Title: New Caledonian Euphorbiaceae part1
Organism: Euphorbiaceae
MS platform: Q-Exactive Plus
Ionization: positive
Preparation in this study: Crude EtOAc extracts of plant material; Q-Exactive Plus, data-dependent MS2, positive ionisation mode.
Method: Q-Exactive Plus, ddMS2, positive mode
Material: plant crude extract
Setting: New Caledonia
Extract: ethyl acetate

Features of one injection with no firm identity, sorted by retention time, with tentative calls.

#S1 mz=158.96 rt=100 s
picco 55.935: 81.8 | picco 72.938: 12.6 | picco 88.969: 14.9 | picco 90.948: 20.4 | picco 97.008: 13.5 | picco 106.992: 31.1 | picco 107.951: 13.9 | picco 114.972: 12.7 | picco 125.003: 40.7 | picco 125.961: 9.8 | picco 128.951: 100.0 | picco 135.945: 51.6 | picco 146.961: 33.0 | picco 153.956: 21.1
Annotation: Reads as inorganic or metal-containing ion. Estimated probability 0.80.

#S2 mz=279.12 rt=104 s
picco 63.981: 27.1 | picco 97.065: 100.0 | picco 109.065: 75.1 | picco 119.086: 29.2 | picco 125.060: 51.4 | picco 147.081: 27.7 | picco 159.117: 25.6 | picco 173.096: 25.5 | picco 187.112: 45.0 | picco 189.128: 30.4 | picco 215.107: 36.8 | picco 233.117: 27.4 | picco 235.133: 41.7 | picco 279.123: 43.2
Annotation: By mass alone: 125.060 C7H9O2+, 119.086 C9H11+, 109.065 C7H9O+, 97.065 C6H9O+.

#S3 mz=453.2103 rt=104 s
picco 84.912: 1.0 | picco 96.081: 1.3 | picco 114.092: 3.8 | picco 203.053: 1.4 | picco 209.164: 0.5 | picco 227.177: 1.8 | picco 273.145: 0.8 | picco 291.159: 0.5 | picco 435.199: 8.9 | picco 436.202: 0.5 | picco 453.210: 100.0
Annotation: By mass alone: 114.092 C6H12NO+, 96.081 C6H10N+.

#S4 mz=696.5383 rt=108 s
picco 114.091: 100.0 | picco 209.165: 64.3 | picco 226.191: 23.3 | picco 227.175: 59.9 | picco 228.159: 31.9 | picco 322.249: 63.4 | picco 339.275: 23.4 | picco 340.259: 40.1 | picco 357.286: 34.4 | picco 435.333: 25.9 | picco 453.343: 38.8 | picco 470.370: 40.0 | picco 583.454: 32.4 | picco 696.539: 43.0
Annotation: By mass alone: 114.091 C6H12NO+.

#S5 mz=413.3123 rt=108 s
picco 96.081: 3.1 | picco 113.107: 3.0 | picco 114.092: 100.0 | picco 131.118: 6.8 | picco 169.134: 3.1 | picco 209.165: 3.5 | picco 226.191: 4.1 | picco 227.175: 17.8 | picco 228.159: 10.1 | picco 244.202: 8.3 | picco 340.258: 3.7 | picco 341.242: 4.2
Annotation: By mass alone: 131.118 C6H15N2O+, 114.092 C6H12NO+.

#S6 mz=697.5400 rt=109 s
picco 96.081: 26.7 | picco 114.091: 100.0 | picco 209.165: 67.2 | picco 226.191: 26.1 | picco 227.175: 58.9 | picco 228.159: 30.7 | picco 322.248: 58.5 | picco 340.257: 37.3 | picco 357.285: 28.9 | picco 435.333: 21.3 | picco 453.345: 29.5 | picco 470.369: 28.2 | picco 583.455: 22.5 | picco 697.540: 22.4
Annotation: C36H70N7O6+; most likely C36H69N7O6 as [M+H]+. No structure assigned. The selected precursor is its M+1 isotope peak. Estimated probability 0.74.

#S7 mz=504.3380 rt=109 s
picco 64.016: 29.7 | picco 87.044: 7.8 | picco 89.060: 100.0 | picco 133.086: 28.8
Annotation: By mass alone: 89.060 C4H9O2+, 87.044 C4H7O2+.

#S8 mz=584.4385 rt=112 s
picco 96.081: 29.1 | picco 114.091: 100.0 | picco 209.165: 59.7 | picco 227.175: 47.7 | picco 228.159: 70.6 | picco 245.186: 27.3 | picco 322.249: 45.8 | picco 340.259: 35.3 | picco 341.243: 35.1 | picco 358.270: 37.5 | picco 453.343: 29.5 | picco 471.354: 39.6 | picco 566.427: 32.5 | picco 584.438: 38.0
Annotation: By mass alone: 114.091 C6H12NO+, 96.081 C6H10N+.

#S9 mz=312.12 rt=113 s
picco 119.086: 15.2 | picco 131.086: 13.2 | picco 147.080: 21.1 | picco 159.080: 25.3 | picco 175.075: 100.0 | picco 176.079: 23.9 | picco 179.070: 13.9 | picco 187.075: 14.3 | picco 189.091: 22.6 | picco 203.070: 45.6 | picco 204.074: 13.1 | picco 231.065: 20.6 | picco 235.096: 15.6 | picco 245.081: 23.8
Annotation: Reads as calcium adduct ion (CaC9H24N2O7+). Estimated probability 0.51.

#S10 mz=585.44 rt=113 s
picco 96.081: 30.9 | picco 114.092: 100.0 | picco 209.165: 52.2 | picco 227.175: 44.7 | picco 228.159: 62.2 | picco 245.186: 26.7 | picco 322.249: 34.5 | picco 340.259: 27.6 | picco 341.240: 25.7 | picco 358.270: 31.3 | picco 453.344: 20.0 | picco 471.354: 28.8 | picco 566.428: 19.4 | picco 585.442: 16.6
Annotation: [M+H]+ of C30H57N5O6; best candidate, uncertain: NCCCCCC(=O)NCCCCCC(=O)NCCCCCC(=O)NCCCCCC(=O)NCCCCCC(=O)O. The selected precursor is its M+1 isotope peak. Estimated probability 0.60.

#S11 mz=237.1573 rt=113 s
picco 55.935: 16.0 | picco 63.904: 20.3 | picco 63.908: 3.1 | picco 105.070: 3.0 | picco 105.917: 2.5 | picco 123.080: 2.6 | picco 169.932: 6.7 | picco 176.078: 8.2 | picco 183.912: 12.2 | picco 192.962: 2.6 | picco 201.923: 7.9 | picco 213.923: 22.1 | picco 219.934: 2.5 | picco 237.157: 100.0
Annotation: Reads as inorganic or metal-containing ion. A better scan would help confirm this. Estimated probability 0.78.

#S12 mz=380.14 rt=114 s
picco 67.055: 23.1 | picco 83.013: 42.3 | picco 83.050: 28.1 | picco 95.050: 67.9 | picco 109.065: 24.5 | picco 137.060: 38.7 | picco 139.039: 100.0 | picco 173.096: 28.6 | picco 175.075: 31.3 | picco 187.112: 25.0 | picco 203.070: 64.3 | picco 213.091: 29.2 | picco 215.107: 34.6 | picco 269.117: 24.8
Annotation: By mass alone: 139.039 C7H7O3+, 109.065 C7H9O+, 95.050 C6H7O+, 83.050 C5H7O+, 83.013 C4H3O2+, 67.055 C5H7+.

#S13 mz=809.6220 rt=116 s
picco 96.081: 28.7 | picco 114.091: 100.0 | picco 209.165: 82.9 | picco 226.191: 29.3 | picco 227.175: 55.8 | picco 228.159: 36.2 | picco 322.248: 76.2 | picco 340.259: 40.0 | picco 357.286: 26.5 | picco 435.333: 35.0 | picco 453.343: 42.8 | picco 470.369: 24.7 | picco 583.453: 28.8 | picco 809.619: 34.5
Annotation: By mass alone: 114.091 C6H12NO+, 96.081 C6H10N+.

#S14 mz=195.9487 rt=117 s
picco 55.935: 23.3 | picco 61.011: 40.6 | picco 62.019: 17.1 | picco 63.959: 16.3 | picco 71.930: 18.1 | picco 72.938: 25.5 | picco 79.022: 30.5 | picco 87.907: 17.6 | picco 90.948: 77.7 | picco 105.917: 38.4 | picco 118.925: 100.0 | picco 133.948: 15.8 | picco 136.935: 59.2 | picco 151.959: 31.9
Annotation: Reads as inorganic or metal-containing ion. Estimated probability 0.80.

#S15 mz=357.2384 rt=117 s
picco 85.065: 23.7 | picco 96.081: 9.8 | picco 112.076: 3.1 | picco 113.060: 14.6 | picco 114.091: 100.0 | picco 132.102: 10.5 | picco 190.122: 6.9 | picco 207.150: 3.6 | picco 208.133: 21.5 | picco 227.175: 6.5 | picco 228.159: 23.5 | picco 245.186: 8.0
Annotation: By mass alone: 132.102 C6H14NO2+, 114.091 C6H12NO+, 113.060 C6H9O2+, 96.081 C6H10N+, 85.065 C5H9O+.

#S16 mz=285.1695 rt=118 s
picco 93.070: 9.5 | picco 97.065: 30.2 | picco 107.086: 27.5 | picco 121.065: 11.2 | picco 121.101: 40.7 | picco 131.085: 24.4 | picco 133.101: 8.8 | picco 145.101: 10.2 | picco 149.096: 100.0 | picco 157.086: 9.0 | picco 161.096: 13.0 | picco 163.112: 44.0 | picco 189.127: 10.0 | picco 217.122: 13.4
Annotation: By mass alone: 163.112 C11H15O+, 157.086 C8H13O3+, 149.096 C10H13O+, 121.065 C8H9O+, 107.086 C8H11+, 97.065 C6H9O+, 93.070 C7H9+.

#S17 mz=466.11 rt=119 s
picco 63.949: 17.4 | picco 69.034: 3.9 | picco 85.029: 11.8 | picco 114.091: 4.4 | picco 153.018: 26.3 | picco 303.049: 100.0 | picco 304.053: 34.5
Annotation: By mass alone: 85.029 C4H5O2+.

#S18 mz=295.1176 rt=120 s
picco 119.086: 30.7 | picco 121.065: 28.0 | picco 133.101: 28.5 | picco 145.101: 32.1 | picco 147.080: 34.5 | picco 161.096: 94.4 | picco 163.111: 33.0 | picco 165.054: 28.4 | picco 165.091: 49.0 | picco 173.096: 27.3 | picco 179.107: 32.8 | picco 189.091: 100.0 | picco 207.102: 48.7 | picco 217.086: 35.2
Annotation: By mass alone: 121.065 C8H9O+, 119.086 C9H11+.

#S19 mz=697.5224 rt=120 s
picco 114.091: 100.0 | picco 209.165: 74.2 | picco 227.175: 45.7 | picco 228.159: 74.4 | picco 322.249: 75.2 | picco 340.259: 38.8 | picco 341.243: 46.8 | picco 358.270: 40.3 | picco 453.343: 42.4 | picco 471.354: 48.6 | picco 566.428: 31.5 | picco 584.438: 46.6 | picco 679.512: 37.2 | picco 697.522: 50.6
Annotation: By mass alone: 114.091 C6H12NO+.

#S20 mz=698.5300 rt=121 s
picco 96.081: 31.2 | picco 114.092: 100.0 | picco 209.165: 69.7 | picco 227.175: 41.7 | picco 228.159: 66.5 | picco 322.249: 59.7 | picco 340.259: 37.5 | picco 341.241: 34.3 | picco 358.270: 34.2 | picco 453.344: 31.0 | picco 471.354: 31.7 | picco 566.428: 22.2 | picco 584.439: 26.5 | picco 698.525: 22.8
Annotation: By mass alone: 114.092 C6H12NO+, 96.081 C6H10N+.

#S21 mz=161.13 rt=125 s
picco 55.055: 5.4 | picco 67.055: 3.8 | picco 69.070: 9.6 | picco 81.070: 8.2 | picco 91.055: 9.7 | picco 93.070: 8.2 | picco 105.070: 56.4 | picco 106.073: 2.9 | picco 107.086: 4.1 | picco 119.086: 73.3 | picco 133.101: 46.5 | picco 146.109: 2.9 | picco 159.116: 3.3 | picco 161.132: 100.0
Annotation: By mass alone: 81.070 C6H9+, 69.070 C5H9+, 67.055 C5H7+.

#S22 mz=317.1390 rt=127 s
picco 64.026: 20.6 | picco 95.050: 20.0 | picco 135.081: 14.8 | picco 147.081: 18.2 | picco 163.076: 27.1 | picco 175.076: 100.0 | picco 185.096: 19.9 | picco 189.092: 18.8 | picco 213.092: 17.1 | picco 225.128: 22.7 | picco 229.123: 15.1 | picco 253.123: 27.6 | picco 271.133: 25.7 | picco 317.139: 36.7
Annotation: Reads as calcium adduct ion (CaC15H26O3Na+). Estimated probability 0.61.

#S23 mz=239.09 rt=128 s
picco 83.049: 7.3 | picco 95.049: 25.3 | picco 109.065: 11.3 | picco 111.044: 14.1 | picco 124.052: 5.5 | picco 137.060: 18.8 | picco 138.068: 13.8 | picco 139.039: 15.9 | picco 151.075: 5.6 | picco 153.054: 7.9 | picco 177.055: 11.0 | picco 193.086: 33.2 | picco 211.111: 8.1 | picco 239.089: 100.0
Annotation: By mass alone: 139.039 C7H7O3+, 111.044 C6H7O2+, 109.065 C7H9O+, 95.049 C6H7O+, 83.049 C5H7O+.

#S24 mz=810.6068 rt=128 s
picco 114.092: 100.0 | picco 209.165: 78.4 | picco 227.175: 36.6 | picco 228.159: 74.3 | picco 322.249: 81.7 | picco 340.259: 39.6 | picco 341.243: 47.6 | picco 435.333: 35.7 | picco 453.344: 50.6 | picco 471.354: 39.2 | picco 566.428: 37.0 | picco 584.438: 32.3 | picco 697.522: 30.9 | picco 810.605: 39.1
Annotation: By mass alone: 114.092 C6H12NO+.

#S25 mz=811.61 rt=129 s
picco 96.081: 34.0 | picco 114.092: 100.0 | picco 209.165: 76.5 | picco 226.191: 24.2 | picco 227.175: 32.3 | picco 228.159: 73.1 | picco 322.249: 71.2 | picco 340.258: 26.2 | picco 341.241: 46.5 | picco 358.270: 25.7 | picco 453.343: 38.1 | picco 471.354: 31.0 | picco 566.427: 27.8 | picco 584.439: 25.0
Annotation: C42H80N7O8+; most likely C42H79N7O8 as [M+H]+. No structure assigned. The selected precursor is its M+1 isotope peak. Estimated probability 0.71.

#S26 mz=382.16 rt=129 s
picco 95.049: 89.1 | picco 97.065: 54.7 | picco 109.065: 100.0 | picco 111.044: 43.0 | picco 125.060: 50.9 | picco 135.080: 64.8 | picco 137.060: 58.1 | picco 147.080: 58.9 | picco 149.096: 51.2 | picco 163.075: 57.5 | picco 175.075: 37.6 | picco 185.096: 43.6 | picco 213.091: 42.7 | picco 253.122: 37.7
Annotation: By mass alone: 135.080 C9H11O+, 125.060 C7H9O2+, 111.044 C6H7O2+, 109.065 C7H9O+, 97.065 C6H9O+, 95.049 C6H7O+.

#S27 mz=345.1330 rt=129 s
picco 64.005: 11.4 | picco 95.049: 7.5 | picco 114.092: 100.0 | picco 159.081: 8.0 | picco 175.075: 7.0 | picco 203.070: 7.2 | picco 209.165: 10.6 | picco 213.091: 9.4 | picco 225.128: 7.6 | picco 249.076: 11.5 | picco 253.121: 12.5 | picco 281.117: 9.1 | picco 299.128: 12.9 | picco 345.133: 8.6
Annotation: By mass alone: 114.092 C6H12NO+, 95.049 C6H7O+.

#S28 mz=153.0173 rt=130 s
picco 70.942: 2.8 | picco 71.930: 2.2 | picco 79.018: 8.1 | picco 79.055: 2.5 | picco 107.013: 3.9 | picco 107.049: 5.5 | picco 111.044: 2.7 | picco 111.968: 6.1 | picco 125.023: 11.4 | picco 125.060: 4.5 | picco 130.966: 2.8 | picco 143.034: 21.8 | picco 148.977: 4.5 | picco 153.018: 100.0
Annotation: By mass alone: 125.023 C6H5O3+, 79.018 C5H3O+.

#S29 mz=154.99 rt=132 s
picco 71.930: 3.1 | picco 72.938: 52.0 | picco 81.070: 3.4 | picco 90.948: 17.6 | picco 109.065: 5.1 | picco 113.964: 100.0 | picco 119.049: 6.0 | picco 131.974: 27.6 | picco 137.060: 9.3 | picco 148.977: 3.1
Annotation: Reads as inorganic or metal-containing ion. Estimated probability 0.80.
